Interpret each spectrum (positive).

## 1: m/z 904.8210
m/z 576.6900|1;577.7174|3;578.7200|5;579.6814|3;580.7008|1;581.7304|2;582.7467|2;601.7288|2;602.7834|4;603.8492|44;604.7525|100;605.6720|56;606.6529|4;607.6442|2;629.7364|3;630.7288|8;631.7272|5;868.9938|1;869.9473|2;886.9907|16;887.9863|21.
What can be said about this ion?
Best ion formula, uncertain: C57H108NO6+. The selected precursor is its M+2 isotope peak. Observed at 71.2 min.

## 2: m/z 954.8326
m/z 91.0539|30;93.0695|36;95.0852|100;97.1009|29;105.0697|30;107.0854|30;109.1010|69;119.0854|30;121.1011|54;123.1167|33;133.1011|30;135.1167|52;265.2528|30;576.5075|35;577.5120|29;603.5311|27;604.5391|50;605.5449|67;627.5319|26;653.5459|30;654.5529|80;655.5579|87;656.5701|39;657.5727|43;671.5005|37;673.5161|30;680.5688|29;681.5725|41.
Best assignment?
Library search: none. No confident formula. Small ions: 135.1167 C10H15+, 133.1011 C10H13+, 123.1167 C9H15+, 121.1011 C9H13+, 119.0854 C9H11+, 109.1010 C8H13+, 107.0854 C8H11+, 105.0697 C8H9+, 97.1009 C7H13+, 95.0852 C7H11+, 93.0695 C7H9+, 91.0539 C7H7+. Observed at 71.0 min.

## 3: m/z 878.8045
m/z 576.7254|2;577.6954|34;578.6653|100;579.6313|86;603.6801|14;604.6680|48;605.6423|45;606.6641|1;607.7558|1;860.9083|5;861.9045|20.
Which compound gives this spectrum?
Best ion formula, uncertain: C55H106NO6+. The selected precursor is its M+2 isotope peak. Observed at 71.1 min.

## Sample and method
Organism: Papio anubis
Instrument: LTQ Orbitrap Velos (Thermo Scientific)
Material: fetal cardiac tissue
Dataset: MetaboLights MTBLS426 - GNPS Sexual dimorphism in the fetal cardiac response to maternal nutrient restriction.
Tags: Papio anubis
